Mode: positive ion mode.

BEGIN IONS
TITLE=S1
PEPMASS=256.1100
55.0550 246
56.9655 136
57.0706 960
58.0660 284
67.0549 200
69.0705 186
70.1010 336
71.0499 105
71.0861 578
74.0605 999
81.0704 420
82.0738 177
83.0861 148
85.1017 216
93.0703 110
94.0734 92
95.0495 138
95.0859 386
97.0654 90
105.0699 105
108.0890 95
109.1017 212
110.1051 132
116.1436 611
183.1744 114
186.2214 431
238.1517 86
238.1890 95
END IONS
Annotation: Tentative composition C13H19ClNO2+. A better scan would help confirm this. Estimated probability 0.71. Observed at 6.0 min.
Annotated peaks: 109.1017: C8H13+; 105.0699: C8H9+; 97.0654: C6H9O+; 95.0859: C7H11+; 95.0495: C6H7O+; 93.0703: C7H9+; 85.1017: C6H13+; 83.0861: C6H11+; 81.0704: C6H9+; 74.0605: C3H8NO+; 71.0861: C5H11+; 71.0499: C4H7O+; 69.0705: C5H9+; 67.0549: C5H7+; 58.0660: C3H8N+; 57.0706: C4H9+; 55.0550: C4H7+

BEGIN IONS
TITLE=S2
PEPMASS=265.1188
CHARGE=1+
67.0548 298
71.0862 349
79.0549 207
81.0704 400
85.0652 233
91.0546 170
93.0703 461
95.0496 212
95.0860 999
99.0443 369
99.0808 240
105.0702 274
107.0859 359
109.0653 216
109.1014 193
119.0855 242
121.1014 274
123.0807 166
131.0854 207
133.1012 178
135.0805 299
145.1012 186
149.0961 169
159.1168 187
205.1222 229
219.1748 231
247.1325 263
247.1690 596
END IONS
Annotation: Tentative composition C13H17N2O4+. A better scan would help confirm this. Estimated probability 0.85. Observed at 6.0 min.
Annotated peaks: 159.1168: C12H15+; 149.0961: C10H13O+; 145.1012: C11H13+; 135.0805: C9H11O+; 133.1012: C10H13+; 131.0854: C10H11+; 119.0855: C9H11+; 109.1014: C8H13+; 109.0653: C7H9O+; 107.0859: C8H11+; 105.0702: C8H9+; 99.0808: C6H11O+; 99.0443: C5H7O2+; 95.0860: C7H11+; 95.0496: C6H7O+; 93.0703: C7H9+; 91.0546: C7H7+; 85.0652: C5H9O+; 81.0704: C6H9+; 79.0549: C6H7+; 71.0862: C5H11+; 67.0548: C5H7+
Possible structures for C13H16N2O4 [M+H]+ (probability): Phenylacetylglutamine, NC(=O)CCC(NC(=O)Cc1ccccc1)C(=O)O: 18%; not listed: 82%

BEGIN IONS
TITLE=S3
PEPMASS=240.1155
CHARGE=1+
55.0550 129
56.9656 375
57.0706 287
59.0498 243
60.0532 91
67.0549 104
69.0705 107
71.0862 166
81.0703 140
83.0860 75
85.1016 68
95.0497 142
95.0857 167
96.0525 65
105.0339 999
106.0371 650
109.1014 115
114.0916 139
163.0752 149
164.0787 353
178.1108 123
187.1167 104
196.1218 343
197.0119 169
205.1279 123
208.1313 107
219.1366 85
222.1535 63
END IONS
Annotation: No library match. No formula scored well. Fragments with one fitting formula: 109.1014 C8H13+, 95.0857 C7H11+, 85.1016 C6H13+, 83.0860 C6H11+, 81.0703 C6H9+, 71.0862 C5H11+, 69.0705 C5H9+, 67.0549 C5H7+, 59.0498 C3H7O+, 57.0706 C4H9+, 55.0550 C4H7+. Observed at 6.0 min.

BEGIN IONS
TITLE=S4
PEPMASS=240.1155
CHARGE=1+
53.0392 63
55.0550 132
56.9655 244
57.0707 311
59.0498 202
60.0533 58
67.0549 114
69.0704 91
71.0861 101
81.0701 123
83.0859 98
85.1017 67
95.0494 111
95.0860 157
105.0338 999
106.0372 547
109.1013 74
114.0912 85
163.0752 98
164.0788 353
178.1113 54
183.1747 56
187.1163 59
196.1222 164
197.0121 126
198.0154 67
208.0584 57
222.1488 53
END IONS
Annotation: Tentative composition C13H19ClNO+. This spectrum alone may not be enough to confirm it. Estimated probability 0.53. Observed at 6.0 min.
Annotated peaks: 114.0912: C6H12NO+; 109.1013: C8H13+; 105.0338: C7H5O+; 95.0860: C7H11+; 95.0494: C6H7O+; 85.1017: C6H13+; 83.0859: C6H11+; 81.0701: C6H9+; 71.0861: C5H11+; 69.0704: C5H9+; 67.0549: C5H7+; 59.0498: C3H7O+; 57.0707: C4H9+; 55.0550: C4H7+; 53.0392: C4H5+

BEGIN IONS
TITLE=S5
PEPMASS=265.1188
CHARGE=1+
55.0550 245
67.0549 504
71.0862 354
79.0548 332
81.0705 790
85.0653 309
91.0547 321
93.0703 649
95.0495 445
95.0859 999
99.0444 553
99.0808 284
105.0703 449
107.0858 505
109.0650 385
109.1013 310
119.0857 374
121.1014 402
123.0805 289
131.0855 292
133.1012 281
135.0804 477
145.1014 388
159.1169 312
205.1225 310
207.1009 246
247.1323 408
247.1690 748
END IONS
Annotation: Tentative composition C13H17N2O4+. A better scan would help confirm this. Estimated probability 0.85. Observed at 6.0 min.
Annotated peaks: 207.1009: C12H15O3+ (CH2N2O lost); 159.1169: C12H15+; 145.1014: C11H13+; 135.0804: C9H11O+; 133.1012: C10H13+; 131.0855: C10H11+; 119.0857: C9H11+; 109.1013: C8H13+; 109.0650: C7H9O+; 107.0858: C8H11+; 105.0703: C8H9+; 99.0808: C6H11O+; 99.0444: C5H7O2+; 95.0859: C7H11+; 95.0495: C6H7O+; 93.0703: C7H9+; 91.0547: C7H7+; 85.0653: C5H9O+; 81.0705: C6H9+; 79.0548: C6H7+; 71.0862: C5H11+; 67.0549: C5H7+; 55.0550: C4H7+
Possible structures for C13H16N2O4 [M+H]+ (probability): Phenylacetylglutamine, NC(=O)CCC(NC(=O)Cc1ccccc1)C(=O)O: 18%; not listed: 82%

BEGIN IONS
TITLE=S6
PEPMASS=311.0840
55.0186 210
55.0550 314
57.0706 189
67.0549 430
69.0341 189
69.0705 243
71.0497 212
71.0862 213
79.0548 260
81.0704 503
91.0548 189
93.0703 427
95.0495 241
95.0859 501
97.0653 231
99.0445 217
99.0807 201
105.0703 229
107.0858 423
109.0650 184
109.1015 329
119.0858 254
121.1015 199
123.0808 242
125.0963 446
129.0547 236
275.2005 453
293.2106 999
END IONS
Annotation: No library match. No formula scored well. Fragments with one fitting formula: 119.0858 C9H11+, 109.1015 C8H13+, 107.0858 C8H11+, 105.0703 C8H9+, 95.0859 C7H11+, 93.0703 C7H9+, 91.0548 C7H7+, 81.0704 C6H9+, 79.0548 C6H7+, 71.0862 C5H11+, 71.0497 C4H7O+, 69.0705 C5H9+, 69.0341 C4H5O+, 67.0549 C5H7+, 57.0706 C4H9+, 55.0550 C4H7+, 55.0186 C3H3O+. Commonly read as 91.0548 (benzyl or tropylium), though other structures fit. Observed at 6.0 min.

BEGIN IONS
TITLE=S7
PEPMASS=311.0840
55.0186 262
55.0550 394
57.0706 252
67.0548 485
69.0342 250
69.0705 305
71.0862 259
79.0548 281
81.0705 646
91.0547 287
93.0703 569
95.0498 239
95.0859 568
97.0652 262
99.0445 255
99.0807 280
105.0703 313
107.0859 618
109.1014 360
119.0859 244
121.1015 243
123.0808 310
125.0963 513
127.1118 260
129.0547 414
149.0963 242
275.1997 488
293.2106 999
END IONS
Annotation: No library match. No formula scored well. Fragments with one fitting formula: 119.0859 C9H11+, 109.1014 C8H13+, 107.0859 C8H11+, 105.0703 C8H9+, 95.0859 C7H11+, 95.0498 C6H7O+, 93.0703 C7H9+, 91.0547 C7H7+, 81.0705 C6H9+, 79.0548 C6H7+, 71.0862 C5H11+, 69.0705 C5H9+, 69.0342 C4H5O+, 67.0548 C5H7+, 57.0706 C4H9+, 55.0550 C4H7+, 55.0186 C3H3O+. Commonly read as 91.0547 (benzyl or tropylium), though other structures fit. Observed at 6.0 min.

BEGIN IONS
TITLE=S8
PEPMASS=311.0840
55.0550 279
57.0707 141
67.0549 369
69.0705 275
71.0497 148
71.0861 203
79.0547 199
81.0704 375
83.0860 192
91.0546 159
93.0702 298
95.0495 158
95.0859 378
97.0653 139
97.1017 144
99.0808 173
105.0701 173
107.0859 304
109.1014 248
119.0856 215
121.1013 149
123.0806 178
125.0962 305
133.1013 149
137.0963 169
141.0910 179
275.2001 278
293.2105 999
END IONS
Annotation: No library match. No formula scored well. Fragments with one fitting formula: 119.0856 C9H11+, 109.1014 C8H13+, 107.0859 C8H11+, 105.0701 C8H9+, 97.1017 C7H13+, 95.0859 C7H11+, 93.0702 C7H9+, 91.0546 C7H7+, 83.0860 C6H11+, 81.0704 C6H9+, 79.0547 C6H7+, 71.0861 C5H11+, 69.0705 C5H9+, 67.0549 C5H7+, 57.0707 C4H9+, 55.0550 C4H7+. Commonly read as 91.0546 (benzyl or tropylium), though other structures fit. Observed at 6.0 min.

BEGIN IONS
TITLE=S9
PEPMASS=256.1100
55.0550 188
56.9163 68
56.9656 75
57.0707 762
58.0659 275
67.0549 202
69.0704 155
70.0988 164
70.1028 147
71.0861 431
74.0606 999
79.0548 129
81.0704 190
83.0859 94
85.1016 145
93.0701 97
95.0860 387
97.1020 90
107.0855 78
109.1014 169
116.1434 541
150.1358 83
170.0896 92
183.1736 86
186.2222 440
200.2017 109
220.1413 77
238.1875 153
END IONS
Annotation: Ion C13H19ClNO2+, likely [M+H]+ of C13H18ClNO2; structure open. A better scan would help confirm this. Estimated probability 0.70. Observed at 6.0 min.
Annotated peaks: 109.1014: C8H13+; 107.0855: C8H11+; 97.1020: C7H13+; 95.0860: C7H11+; 93.0701: C7H9+; 85.1016: C6H13+; 83.0859: C6H11+; 81.0704: C6H9+; 79.0548: C6H7+; 74.0606: C3H8NO+; 71.0861: C5H11+; 69.0704: C5H9+; 67.0549: C5H7+; 58.0659: C3H8N+; 57.0707: C4H9+; 55.0550: C4H7+

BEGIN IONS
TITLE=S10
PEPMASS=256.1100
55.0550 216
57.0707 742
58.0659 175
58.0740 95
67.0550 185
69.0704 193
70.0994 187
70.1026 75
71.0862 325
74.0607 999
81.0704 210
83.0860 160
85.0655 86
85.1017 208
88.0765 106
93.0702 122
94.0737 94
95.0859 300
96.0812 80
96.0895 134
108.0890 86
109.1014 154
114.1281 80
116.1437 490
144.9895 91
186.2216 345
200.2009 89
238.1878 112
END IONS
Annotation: Ion C13H19ClNO2+, likely [M+H]+ of C13H18ClNO2; structure open. A better scan would help confirm this. Estimated probability 0.70. Observed at 6.0 min.
Annotated peaks: 114.1281: C7H16N+; 109.1014: C8H13+; 96.0812: C6H10N+; 95.0859: C7H11+; 93.0702: C7H9+; 88.0765: C4H10NO+; 85.1017: C6H13+; 85.0655: C5H9O+; 83.0860: C6H11+; 81.0704: C6H9+; 74.0607: C3H8NO+; 71.0862: C5H11+; 69.0704: C5H9+; 67.0550: C5H7+; 58.0659: C3H8N+; 57.0707: C4H9+; 55.0550: C4H7+

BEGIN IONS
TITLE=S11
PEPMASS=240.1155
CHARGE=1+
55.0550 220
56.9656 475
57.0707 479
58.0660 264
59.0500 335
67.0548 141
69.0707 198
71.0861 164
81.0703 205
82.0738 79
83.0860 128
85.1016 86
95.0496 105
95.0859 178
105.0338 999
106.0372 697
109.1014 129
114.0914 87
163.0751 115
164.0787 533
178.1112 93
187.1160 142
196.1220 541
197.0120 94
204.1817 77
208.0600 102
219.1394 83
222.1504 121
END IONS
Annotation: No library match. No formula scored well. Fragments with one fitting formula: 109.1014 C8H13+, 95.0859 C7H11+, 85.1016 C6H13+, 83.0860 C6H11+, 81.0703 C6H9+, 71.0861 C5H11+, 69.0707 C5H9+, 67.0548 C5H7+, 59.0500 C3H7O+, 58.0660 C3H8N+, 57.0707 C4H9+, 55.0550 C4H7+. Observed at 6.0 min.

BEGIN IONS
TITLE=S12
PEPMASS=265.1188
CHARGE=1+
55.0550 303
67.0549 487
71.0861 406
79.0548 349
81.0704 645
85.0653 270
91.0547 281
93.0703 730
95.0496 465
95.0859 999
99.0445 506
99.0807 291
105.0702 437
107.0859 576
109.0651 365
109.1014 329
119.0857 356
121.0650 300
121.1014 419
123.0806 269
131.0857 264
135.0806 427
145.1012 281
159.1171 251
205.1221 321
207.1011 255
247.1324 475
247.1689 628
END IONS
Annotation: Tentative composition C13H17N2O4+. A better scan would help confirm this. Estimated probability 0.85. Observed at 6.0 min.
Annotated peaks: 207.1011: C12H15O3+ (CH2N2O lost); 159.1171: C12H15+; 145.1012: C11H13+; 135.0806: C9H11O+; 131.0857: C10H11+; 121.0650: C8H9O+; 119.0857: C9H11+; 109.1014: C8H13+; 109.0651: C7H9O+; 107.0859: C8H11+; 105.0702: C8H9+; 99.0807: C6H11O+; 99.0445: C5H7O2+; 95.0859: C7H11+; 95.0496: C6H7O+; 93.0703: C7H9+; 91.0547: C7H7+; 85.0653: C5H9O+; 81.0704: C6H9+; 79.0548: C6H7+; 71.0861: C5H11+; 67.0549: C5H7+; 55.0550: C4H7+
Possible structures for C13H16N2O4 [M+H]+ (probability): Phenylacetylglutamine, NC(=O)CCC(NC(=O)Cc1ccccc1)C(=O)O: 18%; not listed: 82%

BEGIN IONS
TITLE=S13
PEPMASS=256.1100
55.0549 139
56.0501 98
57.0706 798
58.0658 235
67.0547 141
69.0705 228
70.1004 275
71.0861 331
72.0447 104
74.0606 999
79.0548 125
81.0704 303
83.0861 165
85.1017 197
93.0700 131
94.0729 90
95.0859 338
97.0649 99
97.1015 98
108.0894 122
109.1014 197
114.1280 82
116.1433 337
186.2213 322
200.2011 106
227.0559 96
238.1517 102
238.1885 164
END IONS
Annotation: Ion C13H19ClNO2+, likely [M+H]+ of C13H18ClNO2; structure open. A better scan would help confirm this. Estimated probability 0.70. Observed at 6.0 min.
Annotated peaks: 114.1280: C7H16N+; 109.1014: C8H13+; 97.1015: C7H13+; 97.0649: C6H9O+; 95.0859: C7H11+; 93.0700: C7H9+; 85.1017: C6H13+; 83.0861: C6H11+; 81.0704: C6H9+; 79.0548: C6H7+; 74.0606: C3H8NO+; 72.0447: C3H6NO+; 71.0861: C5H11+; 69.0705: C5H9+; 67.0547: C5H7+; 58.0658: C3H8N+; 57.0706: C4H9+; 56.0501: C3H6N+; 55.0549: C4H7+

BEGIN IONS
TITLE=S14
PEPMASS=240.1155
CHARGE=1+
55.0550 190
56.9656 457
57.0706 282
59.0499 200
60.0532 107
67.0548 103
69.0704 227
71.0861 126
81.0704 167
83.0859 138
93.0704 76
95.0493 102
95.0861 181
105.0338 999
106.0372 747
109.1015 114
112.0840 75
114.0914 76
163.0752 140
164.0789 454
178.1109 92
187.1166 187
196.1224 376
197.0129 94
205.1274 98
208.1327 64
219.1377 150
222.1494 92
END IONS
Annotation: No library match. No formula scored well. Fragments with one fitting formula: 109.1015 C8H13+, 95.0861 C7H11+, 93.0704 C7H9+, 83.0859 C6H11+, 81.0704 C6H9+, 71.0861 C5H11+, 69.0704 C5H9+, 67.0548 C5H7+, 59.0499 C3H7O+, 57.0706 C4H9+, 55.0550 C4H7+. Observed at 6.0 min.

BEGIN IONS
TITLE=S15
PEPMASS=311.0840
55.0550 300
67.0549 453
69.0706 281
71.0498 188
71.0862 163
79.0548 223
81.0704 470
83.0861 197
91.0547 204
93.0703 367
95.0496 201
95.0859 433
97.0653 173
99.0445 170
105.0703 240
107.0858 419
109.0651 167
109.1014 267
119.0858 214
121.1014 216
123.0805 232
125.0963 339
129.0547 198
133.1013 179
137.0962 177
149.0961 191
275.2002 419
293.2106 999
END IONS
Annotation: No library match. No formula scored well. Fragments with one fitting formula: 119.0858 C9H11+, 109.1014 C8H13+, 107.0858 C8H11+, 105.0703 C8H9+, 95.0859 C7H11+, 93.0703 C7H9+, 91.0547 C7H7+, 83.0861 C6H11+, 81.0704 C6H9+, 79.0548 C6H7+, 71.0862 C5H11+, 71.0498 C4H7O+, 69.0706 C5H9+, 67.0549 C5H7+, 55.0550 C4H7+. Commonly read as 91.0547 (benzyl or tropylium), though other structures fit. Observed at 6.0 min.

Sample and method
Source given for the study: chemicals
Acquired on: Q Exactive Plus
Study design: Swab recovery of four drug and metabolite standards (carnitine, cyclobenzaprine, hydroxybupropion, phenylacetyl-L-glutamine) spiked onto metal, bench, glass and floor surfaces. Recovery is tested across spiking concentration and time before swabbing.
Setting: Bench surface
Dose: 0.1 uM
Time: 10080 min
Material: carnitine
Project: Swabbing Project Massive Documents data
Keywords: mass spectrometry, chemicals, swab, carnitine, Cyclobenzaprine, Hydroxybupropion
